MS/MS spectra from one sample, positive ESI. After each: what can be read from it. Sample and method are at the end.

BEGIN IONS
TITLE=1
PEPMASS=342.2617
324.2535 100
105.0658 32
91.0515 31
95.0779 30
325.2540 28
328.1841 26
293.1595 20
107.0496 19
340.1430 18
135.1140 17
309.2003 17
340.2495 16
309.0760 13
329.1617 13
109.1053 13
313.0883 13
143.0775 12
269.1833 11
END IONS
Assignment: Tentative composition C19H36NO4+. This scan alone may not settle the call. Much of the strong signal is not assigned to this ion. RT 901 s.

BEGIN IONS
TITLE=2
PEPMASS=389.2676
353.2473 100 C24H33O2+ loss of 2 H2O
335.2352 62 C24H31O+ loss of 3 H2O
371.2579 43 C24H35O3+ loss of H2O
354.2460 26
389.2657 24 precursor
271.1687 17 C18H23O2+ loss of C6H14O2
336.2381 15
317.2251 15 C24H29+ loss of H8O4
372.2600 14
95.0795 9
105.0632 8
107.0825 6
143.0803 6
91.0509 6
261.1501 5 C16H21O3+ loss of C8H16O
109.0953 5
131.0845 5 C10H11+
275.1752 4 C21H23+ loss of C3H14O4
END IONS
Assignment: C24H37O4+; most likely C24H36O4 as [M+H]+. No structure assigned. (p = 0.78). RT 902 s.

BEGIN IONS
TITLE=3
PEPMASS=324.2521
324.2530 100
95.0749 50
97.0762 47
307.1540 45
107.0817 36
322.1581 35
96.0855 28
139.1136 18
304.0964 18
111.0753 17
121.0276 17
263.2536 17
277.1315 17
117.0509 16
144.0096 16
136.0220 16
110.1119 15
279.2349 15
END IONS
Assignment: By mass alone: 97.0762 C5H9N2+. RT 904 s.

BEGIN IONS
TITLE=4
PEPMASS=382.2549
382.2527 100 precursor
307.2212 28 C17H32NaO3+ loss of C2H5NO2
364.2443 28 C19H35NNaO4+ loss of H2O
380.2723 14
308.2265 5
365.2554 5
105.0656 4
366.2331 3
295.2401 3
332.1184 2
310.1255 2
337.1041 2
140.0640 2
156.0883 2
305.1883 2
346.1911 2
298.1549 2
97.0715 2
END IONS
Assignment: C19H37NNaO5+; most likely C19H37NO5 as [M+Na]+. No structure assigned. This ion alone may not settle the call. (p = 0.83). RT 904 s.

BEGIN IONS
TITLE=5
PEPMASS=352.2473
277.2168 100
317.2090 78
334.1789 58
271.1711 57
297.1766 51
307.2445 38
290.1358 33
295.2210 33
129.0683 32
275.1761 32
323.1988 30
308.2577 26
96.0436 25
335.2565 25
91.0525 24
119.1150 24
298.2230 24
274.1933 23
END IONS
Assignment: Tentative composition C20H34NO4+. RT 906 s.

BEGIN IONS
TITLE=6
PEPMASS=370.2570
277.2149 100 C18H29O2+ loss of C2H7NO3
352.2433 49 C20H34NO4+ loss of H2O
334.2399 25 C20H32NO3+ loss of 2 H2O
107.0799 15
353.2480 15
306.2435 15 C19H32NO2+ loss of CH2O2 + H2O
105.0678 14 C8H9+
278.2167 13
109.1007 12 C8H13+
91.0498 9
335.2430 9
259.2069 7 C18H27O+ loss of C2H9NO4
117.0676 6 C9H9+
95.0824 6
295.2228 6 C18H31O3+ loss of C2H5NO2
119.0874 6
120.0413 6
268.1884 5 C15H26NO3+ loss of C5H10O2
END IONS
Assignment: Tentative composition C20H36NO5+. (p = 0.84). RT 907 s.

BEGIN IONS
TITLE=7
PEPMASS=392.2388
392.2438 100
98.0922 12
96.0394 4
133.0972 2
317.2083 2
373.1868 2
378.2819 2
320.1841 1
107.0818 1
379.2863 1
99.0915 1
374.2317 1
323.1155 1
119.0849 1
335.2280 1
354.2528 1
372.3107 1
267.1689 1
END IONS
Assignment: Tentative composition C20H35NNaO5+. This ion alone may not settle the call. RT 909 s.

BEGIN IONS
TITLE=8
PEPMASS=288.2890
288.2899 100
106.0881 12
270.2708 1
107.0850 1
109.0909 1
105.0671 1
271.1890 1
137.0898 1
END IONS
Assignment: Tentative composition C17H38NO2+. This scan alone may not settle the call. RT 909 s.

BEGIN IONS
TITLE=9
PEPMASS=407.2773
353.2457 100 C24H33O2+ loss of 3 H2O
371.2568 37 C24H35O3+ loss of 2 H2O
307.2450 27 C16H35O5+ loss of C8H4
354.2453 26
335.2366 19 C24H31O+ loss of H8O4
110.0598 16
389.2688 15 C24H37O4+ loss of H2O
105.0667 11
372.2560 9
107.0827 6
325.2563 6
355.2503 5
91.0512 5
390.2622 5
336.2357 5
295.2022 5 C21H27O+ loss of C3H12O4
308.2501 4
271.1676 4
END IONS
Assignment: [M+H]+ of C24H38O5; best candidate, uncertain: 3-alpha-7-beta-12-keto, CC(CCC(=O)O)C1CCC2C3C(O)CC4CC(O)CCC4(C)C3CC(=O)C12C. Likely class: Steroids and steroid derivatives. (p = 0.61). RT 910 s.
Chance of each structure for C24H38O5 [M+H]+: 0.61 3-alpha-7-beta-12-keto, CC(CCC(=O)O)C1CCC2C3C(O)CC4CC(O)CCC4(C)C3CC(=O)C12C; 0.04 3alpha,12beta-Dihydroxy-11-oxo-5beta-cholan-24-oic Acid, CC(CCC(=O)O)C1CCC2C3CCC4CC(O)CCC4(C)C3C(=O)C(O)C12C; 0.03 3alpha,9alpha-Dihydroxy-11-oxo-5beta-cholan-24-oic Acid, CC(CCC(=O)O)C1CCC2C3CCC4CC(O)CCC4(C)C3(O)C(=O)CC12C; 0.03 CC(CCC(=O)O)C1CCC2C3C(O)C(=O)C4CC(O)CCC4(C)C3CCC12C; 0.29 none of these

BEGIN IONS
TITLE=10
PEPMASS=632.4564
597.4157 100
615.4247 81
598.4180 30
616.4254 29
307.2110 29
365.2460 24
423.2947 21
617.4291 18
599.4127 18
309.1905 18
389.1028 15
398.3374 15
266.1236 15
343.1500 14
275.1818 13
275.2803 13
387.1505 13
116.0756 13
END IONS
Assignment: Neutral losses: NH3 to 615.4247, H2O + NH3 to 597.4157. RT 910 s.

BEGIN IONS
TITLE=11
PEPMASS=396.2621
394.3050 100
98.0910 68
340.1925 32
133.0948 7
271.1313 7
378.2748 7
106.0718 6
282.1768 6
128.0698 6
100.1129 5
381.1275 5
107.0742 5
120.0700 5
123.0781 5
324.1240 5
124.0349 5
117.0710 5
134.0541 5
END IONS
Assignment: By mass alone: 133.0948 C5H13N2O2+, 100.1129 C6H14N+. RT 916 s.

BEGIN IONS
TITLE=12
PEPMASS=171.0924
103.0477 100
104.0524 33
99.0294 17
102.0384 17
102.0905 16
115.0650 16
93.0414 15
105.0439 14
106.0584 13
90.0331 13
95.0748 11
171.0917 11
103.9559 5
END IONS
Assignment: Tentative composition C11H11N2+. This scan alone may not settle the call. Much of the strong signal is not assigned to this ion. RT 918 s.

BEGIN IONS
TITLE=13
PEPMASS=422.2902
322.2745 100 C20H36NO2+ loss of C4H4O3
353.2434 81
422.2865 58 precursor
369.2367 47 C24H33O3+ loss of 2 H2O + NH3
371.2524 43
387.2504 34 C24H35O4+ loss of H2O + NH3
340.2826 26 C20H38NO3+ loss of C4H2O2
323.2669 23
292.2610 20 C19H34NO+ loss of C5H6O4
389.2602 17
351.2271 14 C24H31O2+ loss of H9NO3
405.2663 12 C24H37O5+ loss of NH3
354.2507 12
370.2405 9
105.0742 8
335.2321 8
420.2921 7
388.2662 7
END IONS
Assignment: Tentative composition C24H40NO5+. (p = 0.84). RT 918 s.

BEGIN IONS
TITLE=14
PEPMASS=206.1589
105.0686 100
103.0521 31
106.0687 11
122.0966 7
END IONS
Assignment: Candidate ion formulas, none certain: C10H24NOS+ 0.40. RT 921 s.

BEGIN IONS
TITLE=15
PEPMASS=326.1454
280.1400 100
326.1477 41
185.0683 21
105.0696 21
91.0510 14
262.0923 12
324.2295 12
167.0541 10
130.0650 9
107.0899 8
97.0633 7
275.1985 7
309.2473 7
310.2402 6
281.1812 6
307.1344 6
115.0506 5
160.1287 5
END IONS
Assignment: Neutral losses: CH2O2 to 280.1400. RT 922 s.

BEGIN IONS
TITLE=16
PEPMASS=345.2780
327.2661 100 C23H35O+ loss of H2O
328.2670 18
343.2439 18
309.2607 17
105.0587 9
107.0877 8
91.0507 7
109.0981 6
95.0792 5
130.0867 5
145.0944 5
329.1859 4
302.1043 3
329.2647 3
106.0655 3
291.1936 3
104.0521 3
123.1173 3
END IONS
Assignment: Tentative composition C23H37O2+. (p = 0.73). RT 924 s.
Chance of each structure for C23H36O2 [M+H]+: 0.32 Dimepregnen, CC(=O)C1C(C)CC2C3CC(C)C4=CC(O)CCC4(C)C3CCC21C; 0.68 none of these

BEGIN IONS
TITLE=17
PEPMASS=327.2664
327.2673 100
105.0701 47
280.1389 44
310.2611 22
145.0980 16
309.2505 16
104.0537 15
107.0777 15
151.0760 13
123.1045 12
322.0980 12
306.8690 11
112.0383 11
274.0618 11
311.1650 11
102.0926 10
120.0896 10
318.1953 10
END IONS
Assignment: Tentative composition C23H35O+. This ion alone may not settle the call. Much of the strong signal is not assigned to this ion. RT 925 s.

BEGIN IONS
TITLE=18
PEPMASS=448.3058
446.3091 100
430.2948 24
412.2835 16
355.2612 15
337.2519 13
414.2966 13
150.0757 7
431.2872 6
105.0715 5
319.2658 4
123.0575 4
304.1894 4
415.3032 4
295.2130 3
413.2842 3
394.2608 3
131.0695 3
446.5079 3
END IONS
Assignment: Tentative composition C26H42NO5+. RT 927 s.

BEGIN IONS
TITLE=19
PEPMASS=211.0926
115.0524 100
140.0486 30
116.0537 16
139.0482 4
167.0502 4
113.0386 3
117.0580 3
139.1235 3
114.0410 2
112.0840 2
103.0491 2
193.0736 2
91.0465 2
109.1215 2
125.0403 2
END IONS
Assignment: Candidate ion formulas, none certain: C10H15N2OS+ 0.10. RT 928 s.

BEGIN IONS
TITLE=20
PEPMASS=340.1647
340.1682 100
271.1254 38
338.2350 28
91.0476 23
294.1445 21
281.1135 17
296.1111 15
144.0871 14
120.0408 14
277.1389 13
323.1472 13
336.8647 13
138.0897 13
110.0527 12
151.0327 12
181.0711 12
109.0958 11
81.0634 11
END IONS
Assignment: Unassigned. RT 929 s.

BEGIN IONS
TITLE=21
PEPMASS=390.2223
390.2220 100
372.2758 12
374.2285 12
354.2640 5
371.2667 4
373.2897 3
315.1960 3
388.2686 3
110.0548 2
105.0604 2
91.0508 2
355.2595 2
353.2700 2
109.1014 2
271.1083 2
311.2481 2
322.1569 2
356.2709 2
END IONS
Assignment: Neutral losses: C5H8 to 322.1569. By mass alone: 109.1014 C8H13+. RT 930 s.

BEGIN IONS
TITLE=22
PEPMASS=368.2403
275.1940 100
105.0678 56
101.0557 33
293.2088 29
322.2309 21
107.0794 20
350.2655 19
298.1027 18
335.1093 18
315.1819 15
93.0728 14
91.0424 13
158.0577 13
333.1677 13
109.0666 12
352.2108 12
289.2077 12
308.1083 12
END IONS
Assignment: Neutral losses: CH2O2 to 322.2309, C2H5NO2 to 293.2088. By mass alone: 107.0794 C3H11N2O2+. Candidate ion formulas, none certain: C16H30N7O3+ 0.08. RT 931 s.

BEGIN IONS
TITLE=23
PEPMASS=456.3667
385.3078 100 C26H41O2+ loss of H9NO3
403.3192 51 C26H43O3+ loss of 2 H2O + NH3
386.3130 26
367.2953 11 C26H39O+ loss of H11NO4
349.2940 11 C19H41O5+ loss of C7H9N
404.3258 7
105.0720 5
129.0833 4
368.2946 4 C25H38NO+ loss of CH12O4
107.0851 4
350.2857 4
454.2803 3
145.0994 3
387.3112 3
91.0348 3
405.3294 3
117.0652 3
95.0830 3
END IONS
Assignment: Tentatively CC(O)C(O)CCC(C)C1CCC2C3C(O)CC4CC(O)CCC4(C)C3CC(O)C12C or a related isomer (C26H46O5, [M+NH4]+). (p = 0.52). RT 937 s.
Chance of each structure for C26H46O5 [M+NH4]+: 0.26 CC(O)C(O)CCC(C)C1CCC2C3C(O)CC4CC(O)CCC4(C)C3CC(O)C12C; 0.15 CC(CCC(O)CCO)C1CCC2C3C(O)CC4CC(O)CCC4(C)C3CC(O)C12C; 0.59 none of these

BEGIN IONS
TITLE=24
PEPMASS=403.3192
385.3079 100 C26H41O2+ loss of H2O
386.3133 23
105.0672 17
107.0841 14 C8H11+
119.0609 11
350.2404 10
367.2883 10
275.2049 10
366.2552 9
352.2325 9
129.0099 9
110.0599 8
368.2792 8
109.1176 8
342.2359 7
351.3400 7
288.0942 6
106.0399 6
END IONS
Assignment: Tentative composition C26H43O3+. May be an in-source fragment. (p = 0.60). RT 937 s.

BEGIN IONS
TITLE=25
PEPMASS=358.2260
358.2262 100 precursor
342.1961 48 C23H24N3+ loss of CH4
343.2003 16
327.1693 3
326.1661 3
344.2010 3
328.1829 2
315.1783 2
313.1721 2
314.1554 2
346.1600 1
272.1391 1
299.1569 1
END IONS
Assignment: [M]+ of C24H28N3; best candidate, uncertain: CNc1ccc(C(=C2C=CC(=[N+](C)C)C=C2)c2ccc(N(C)C)cc2)cc1. (p = 0.57). RT 942 s.
Chance of each structure for C24H28N3 [M]+: 0.57 CNc1ccc(C(=C2C=CC(=[N+](C)C)C=C2)c2ccc(N(C)C)cc2)cc1; 0.43 none of these

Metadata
Organism: Bacteria (unidentified marine isolate)
Acquired on: micrOTOF-Q II
Preparation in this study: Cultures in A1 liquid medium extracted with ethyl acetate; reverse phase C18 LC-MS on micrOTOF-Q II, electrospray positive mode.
This injection: insecticidal activity class: C; material: bacterial culture extract; medium: A1 liquid medium; extract: ethyl acetate; method: C18 reverse phase, ESI positive, micrOTOF-Q II
Title: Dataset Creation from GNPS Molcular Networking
Tags: Marine, Bacteria
